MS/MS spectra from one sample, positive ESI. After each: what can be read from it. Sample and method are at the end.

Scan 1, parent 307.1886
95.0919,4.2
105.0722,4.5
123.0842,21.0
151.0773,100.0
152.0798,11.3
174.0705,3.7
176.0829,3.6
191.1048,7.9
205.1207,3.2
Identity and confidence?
Tentative composition C18H27O4+. A better scan would help confirm this. Some main peaks are unassigned, so the spectrum may be mixed. Retention 4.8 min.

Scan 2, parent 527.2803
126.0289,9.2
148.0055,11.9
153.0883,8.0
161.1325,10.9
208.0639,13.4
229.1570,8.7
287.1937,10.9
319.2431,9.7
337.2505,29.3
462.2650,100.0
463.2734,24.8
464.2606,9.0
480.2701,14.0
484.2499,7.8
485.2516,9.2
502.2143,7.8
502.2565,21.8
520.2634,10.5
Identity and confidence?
By mass alone: 161.1325 C12H17+. Formula: undetermined. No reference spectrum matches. Retention 4.7 min.

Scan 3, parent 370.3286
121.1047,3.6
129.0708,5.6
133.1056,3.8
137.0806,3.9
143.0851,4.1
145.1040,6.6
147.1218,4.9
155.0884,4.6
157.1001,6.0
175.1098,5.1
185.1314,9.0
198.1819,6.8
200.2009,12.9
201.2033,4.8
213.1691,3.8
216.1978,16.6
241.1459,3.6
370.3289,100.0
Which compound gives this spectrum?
By mass alone: 129.0708 C10H9+. Formula: undetermined. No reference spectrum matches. Retention 4.9 min.

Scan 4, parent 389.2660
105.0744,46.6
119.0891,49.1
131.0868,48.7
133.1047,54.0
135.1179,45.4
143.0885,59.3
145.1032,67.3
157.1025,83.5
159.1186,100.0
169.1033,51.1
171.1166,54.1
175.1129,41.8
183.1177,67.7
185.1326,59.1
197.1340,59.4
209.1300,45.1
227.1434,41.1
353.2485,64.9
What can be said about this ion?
Composition C24H37O4+; not identified further. Retention 5.1 min.

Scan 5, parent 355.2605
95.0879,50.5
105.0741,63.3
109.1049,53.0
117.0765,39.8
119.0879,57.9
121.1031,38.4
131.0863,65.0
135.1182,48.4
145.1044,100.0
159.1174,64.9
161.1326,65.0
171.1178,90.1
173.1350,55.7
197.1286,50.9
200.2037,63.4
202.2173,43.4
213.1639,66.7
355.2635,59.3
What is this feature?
Composition C24H35O2+; not identified further. Possibly formed in the source. Some main peaks are unassigned, so the spectrum may be mixed. Retention 5.0 min.

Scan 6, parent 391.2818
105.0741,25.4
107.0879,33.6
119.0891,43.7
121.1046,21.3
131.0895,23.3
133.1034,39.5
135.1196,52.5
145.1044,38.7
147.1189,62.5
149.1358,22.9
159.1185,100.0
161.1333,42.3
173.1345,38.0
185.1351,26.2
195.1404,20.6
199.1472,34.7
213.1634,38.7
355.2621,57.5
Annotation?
Composition C24H39O4+; not identified further. A better scan would help confirm this. Some main peaks are unassigned, so the spectrum may be mixed. Retention 5.0 min.

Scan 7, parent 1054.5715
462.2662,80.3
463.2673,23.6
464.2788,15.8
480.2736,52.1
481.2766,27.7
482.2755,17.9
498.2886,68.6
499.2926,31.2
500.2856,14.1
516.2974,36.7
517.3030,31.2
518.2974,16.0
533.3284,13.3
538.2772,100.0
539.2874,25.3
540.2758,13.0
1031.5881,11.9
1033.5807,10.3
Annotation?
Tentative composition C52H90N2NaO14S2+. The selected precursor is its M+1 isotope peak. Estimated probability 0.86. Retention 4.6 min.

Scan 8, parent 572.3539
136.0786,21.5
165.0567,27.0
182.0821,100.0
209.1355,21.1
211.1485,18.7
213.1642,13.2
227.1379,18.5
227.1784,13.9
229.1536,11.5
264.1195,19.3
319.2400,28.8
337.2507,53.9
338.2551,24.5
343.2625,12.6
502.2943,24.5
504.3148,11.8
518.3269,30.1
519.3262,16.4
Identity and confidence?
Composition C33H50NO7+; not identified further. This ion alone may not settle the call. Retention 5.2 min.

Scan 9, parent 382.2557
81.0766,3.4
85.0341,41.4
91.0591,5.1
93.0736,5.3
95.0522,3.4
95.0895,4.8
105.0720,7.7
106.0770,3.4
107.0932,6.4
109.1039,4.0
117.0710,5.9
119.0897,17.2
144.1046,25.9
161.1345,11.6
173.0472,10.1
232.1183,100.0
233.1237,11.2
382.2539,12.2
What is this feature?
Tentative composition C21H36NO5+. A better scan would help confirm this. Estimated probability 0.76. Retention 5.3 min.
Annotated peaks: m/z 232.1183 C10H18NO5+; m/z 173.0472 C10H7NO2+•; m/z 117.0710 C9H9+

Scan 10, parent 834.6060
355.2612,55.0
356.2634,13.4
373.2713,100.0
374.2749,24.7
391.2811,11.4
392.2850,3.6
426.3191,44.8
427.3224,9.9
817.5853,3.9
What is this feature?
Tentative composition C48H84NO10+. This ion alone may not settle the call. Retention 5.3 min.

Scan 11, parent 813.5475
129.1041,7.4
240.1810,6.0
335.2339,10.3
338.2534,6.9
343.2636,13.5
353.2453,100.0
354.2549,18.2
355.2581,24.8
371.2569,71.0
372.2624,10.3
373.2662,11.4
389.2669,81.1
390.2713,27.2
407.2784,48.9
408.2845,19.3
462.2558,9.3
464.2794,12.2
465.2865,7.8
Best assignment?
Tentative composition C48H77O10+. A better scan would help confirm this. Retention 5.3 min.

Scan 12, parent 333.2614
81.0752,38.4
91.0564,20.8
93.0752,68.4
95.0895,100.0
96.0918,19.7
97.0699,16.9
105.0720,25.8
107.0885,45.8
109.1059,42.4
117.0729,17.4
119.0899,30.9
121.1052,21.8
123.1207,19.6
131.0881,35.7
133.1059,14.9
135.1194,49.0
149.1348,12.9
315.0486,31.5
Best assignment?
Composition C18H37O5+; not identified further. A better scan would help confirm this. Some main peaks are unassigned, so the spectrum may be mixed. Retention 4.8 min.

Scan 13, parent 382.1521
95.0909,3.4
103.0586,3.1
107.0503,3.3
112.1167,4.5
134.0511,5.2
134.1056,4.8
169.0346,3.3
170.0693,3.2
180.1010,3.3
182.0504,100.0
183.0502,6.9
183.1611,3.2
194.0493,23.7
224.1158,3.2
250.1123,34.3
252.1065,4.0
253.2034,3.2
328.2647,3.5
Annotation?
[M+H]+ of C16H23N5O4S, probably CSc1nc(NCC=C(C)C)c2ncn(C3OC(CO)C(O)C3O)c2n1. Estimated probability 0.73. Retention 4.8 min.
Annotated peaks: m/z 252.1065 C13H18NO2S+; m/z 182.0504 C6H8N5S+
Ranked candidates for C16H23N5O4S [M+H]+: CSc1nc(NCC=C(C)C)c2ncn(C3OC(CO)C(O)C3O)c2n1: 0.73; other: 0.27

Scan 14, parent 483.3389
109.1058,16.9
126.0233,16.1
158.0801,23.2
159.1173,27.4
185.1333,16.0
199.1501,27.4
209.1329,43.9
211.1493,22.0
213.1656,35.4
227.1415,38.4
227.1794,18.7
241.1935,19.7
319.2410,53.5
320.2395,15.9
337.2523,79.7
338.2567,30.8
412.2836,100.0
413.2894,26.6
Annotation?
[M+NH4]+ of C26H43NO6; best candidate, uncertain: glycocholic acid, CC(CCC(=O)NCC(=O)O)C1CCC2C3C(O)CC4CC(O)CCC4(C)C3CC(O)C12C. Estimated probability 0.69. Retention 4.9 min.
Annotated peaks: m/z 412.2836 C23H40O6+•; m/z 337.2523 C24H33O+; m/z 320.2395 C23H30N+; m/z 227.1794 C17H23+; m/z 211.1493 C16H19+; m/z 209.1329 C16H17+; m/z 185.1333 C14H17+; m/z 159.1173 C12H15+
Ranked candidates for C26H43NO6 [M+NH4]+: glycocholic acid, CC(CCC(=O)NCC(=O)O)C1CCC2C3C(O)CC4CC(O)CCC4(C)C3CC(O)C12C: 0.69; glycohyocholic acid, CC(CCC(=O)NCC(=O)O)C1CCC2C3C(O)C(O)C4CC(O)CCC4(C)C3CCC12C: 0.06; CC(CCC(=O)NCC(=O)O)C1CCC2C3(O)CCC4CC(O)CCC4(C)C3CC(O)C12C: 0.03; other: 0.22

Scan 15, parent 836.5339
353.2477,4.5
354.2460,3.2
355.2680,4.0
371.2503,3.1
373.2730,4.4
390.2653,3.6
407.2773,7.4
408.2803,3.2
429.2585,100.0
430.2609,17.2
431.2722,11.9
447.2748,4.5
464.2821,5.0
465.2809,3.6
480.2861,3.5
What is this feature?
Tentative composition C48H76NaO10+. The selected precursor is its M+1 isotope peak. Estimated probability 0.66. Retention 5.3 min.

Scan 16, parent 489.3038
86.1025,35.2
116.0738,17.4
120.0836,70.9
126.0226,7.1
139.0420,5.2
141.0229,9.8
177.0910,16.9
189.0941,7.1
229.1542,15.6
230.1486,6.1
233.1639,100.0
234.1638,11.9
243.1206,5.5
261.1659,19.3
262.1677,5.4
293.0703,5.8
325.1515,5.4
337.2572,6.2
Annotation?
Likely formula C26H40N4O5 ([M+H]+, ion C26H41N4O5+). Retention 4.6 min.

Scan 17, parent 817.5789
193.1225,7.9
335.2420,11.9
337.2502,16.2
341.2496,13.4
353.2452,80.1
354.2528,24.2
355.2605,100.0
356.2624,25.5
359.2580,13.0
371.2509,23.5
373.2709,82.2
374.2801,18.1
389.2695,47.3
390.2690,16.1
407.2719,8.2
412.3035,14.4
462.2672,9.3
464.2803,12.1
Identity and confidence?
Composition C48H81O10+; not identified further. A better scan would help confirm this. Retention 5.1 min.

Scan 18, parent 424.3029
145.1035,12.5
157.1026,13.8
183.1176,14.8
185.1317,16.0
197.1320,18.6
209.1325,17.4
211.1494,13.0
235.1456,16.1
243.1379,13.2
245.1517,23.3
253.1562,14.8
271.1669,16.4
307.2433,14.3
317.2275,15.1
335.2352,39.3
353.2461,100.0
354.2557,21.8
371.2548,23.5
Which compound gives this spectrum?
Composition C24H42NO5+; not identified further. A better scan would help confirm this. Retention 5.1 min.

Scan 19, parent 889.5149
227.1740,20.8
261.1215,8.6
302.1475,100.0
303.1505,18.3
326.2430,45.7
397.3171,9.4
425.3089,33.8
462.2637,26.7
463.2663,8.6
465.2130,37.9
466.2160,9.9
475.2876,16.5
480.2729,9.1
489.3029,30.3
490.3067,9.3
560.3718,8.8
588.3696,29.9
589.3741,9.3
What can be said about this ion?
Tentatively CC(C)CC(N)C(=O)NC(CC(C)C)C(=O)NC(C(=O)NC(C(=O)NC(Cc1ccc(O)cc1)C(=O)N1CCCC1C(=O)NC(Cc1c[nH]c2ccccc12)C(=O)O)C(C)C)C(C)C or a related isomer (C47H68N8O9, [M+H]+). Likely class: Polypeptides. Estimated probability 0.64. Retention 4.7 min.
Annotated peaks: m/z 425.3089 C17H41N6O6+; m/z 326.2430 C15H30N6O2+•; m/z 302.1475 C11H20N5O5+; m/z 261.1215 C10H13N8O+; m/z 227.1740 C8H19N8+
Ranked candidates for C47H68N8O9 [M+H]+: CC(C)CC(N)C(=O)NC(CC(C)C)C(=O)NC(C(=O)NC(C(=O)NC(Cc1ccc(O)cc1)C(=O)N1CCCC1C(=O)NC(Cc1c[nH]c2ccccc12)C(=O)O)C(C)C)C(C)C: 0.64; other: 0.36

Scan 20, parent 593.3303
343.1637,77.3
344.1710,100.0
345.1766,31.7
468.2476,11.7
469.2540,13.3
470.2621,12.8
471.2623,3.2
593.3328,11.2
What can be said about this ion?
Likely formula C33H44N4O6 ([M+H]+, ion C33H45N4O6+). Likely class: Tetrapyrroles and derivatives. Estimated probability 0.73. Retention 4.6 min.
Annotated peaks: m/z 593.3328 C33H45N4O6+ precursor; m/z 344.1710 C14H24N4O6+•; m/z 343.1637 C14H23N4O6+
Ranked candidates for C33H44N4O6 [M+H]+: CCC1=C(C)C(Cc2[nH]c(C=C3N=C(CC4NC(=O)C(C)C4CC)C(C)=C3CCC(=O)O)c(CCC(=O)O)c2C)NC1=O (in silico): 0.16; other: 0.84

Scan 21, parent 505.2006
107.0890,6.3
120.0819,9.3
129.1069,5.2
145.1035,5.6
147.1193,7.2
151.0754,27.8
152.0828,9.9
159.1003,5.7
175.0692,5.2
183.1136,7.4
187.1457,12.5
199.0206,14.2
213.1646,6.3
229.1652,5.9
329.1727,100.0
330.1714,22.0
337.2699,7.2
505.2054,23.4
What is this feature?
Likely formula C24H34O10 ([M+Na]+, ion C24H34NaO10+). A better scan would help confirm this. Estimated probability 0.89. Retention 4.8 min.
Annotated peaks: m/z 505.2054 C24H34NaO10+ precursor; m/z 329.1727 C18H26NaO4+; m/z 213.1646 C16H21+; m/z 151.0754 C9H11O2+

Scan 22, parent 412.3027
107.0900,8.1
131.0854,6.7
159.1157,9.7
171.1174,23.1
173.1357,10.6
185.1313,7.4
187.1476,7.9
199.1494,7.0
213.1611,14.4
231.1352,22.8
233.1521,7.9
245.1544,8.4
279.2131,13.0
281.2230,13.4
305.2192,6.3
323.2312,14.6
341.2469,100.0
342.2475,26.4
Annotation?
Tentative composition C23H42NO5+. A better scan would help confirm this. Retention 5.0 min.

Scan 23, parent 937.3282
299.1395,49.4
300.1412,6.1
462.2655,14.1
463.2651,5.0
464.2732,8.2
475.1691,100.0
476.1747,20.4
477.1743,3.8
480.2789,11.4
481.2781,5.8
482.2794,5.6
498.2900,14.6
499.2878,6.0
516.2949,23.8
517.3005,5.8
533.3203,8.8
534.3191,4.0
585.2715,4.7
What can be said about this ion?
Tentatively Bilirubin diglucuronide, C=CC1=C(C)C(=Cc2[nH]c(Cc3[nH]c(C=C4NC(=O)C(C)=C4C=C)c(C)c3CCC(=O)OC3OC(C(=O)O)C(O)C(O)C3O)c(CCC(=O)OC3OC(C(=O)O)C(O)C(O)C3O)c2C)NC1=O or a related isomer (C45H52N4O18, [M+H]+). Estimated probability 0.52. Retention 5.1 min.
Annotated peaks: m/z 481.2781 C21H41N2O10+; m/z 299.1395 C17H19N2O3+
Ranked candidates for C45H52N4O18 [M+H]+: Bilirubin diglucuronide, C=CC1=C(C)C(=Cc2[nH]c(Cc3[nH]c(C=C4NC(=O)C(C)=C4C=C)c(C)c3CCC(=O)OC3OC(C(=O)O)C(O)C(O)C3O)c(CCC(=O)OC3OC(C(=O)O)C(O)C(O)C3O)c2C)NC1=O: 0.29; C=CC1=C(C)C(OC(=O)C2OC(O)C(O)C(O)C2O)=NC1=Cc1[nH]c(Cc2[nH]c(C=C3N=C(OC(=O)C4OC(O)C(O)C(O)C4O)C(C=C)=C3C)c(C)c2CCC(=O)O)c(CCC(=O)O)c1C: 0.04; other: 0.67

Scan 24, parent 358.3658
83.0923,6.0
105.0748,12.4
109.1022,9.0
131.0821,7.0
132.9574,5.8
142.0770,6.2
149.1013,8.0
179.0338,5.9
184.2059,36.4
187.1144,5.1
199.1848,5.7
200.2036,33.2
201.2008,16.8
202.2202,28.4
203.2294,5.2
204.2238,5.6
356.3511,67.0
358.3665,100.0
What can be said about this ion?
By mass alone: 131.0821 C5H11N2O2+, 109.1022 C8H13+. Formula: undetermined. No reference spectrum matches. Retention 4.9 min.

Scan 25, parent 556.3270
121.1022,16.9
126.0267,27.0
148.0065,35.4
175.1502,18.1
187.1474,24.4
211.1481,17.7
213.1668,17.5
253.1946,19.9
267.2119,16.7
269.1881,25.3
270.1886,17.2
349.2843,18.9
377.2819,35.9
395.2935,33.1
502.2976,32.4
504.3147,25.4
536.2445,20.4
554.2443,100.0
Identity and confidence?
Tentative composition C29H50NO7S+. Retention 4.9 min.

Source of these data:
Organism or sample type: Mus musculus
Mass spectrometer: maXis 4G
Preparation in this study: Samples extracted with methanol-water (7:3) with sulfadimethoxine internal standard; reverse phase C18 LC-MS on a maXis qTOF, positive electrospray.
This injection: material: ileum; extract: methanol-water (7:3); treatment: taurocholic acid gavage
Title: Bile acids gavage experiment
Keywords: bile acids, mice
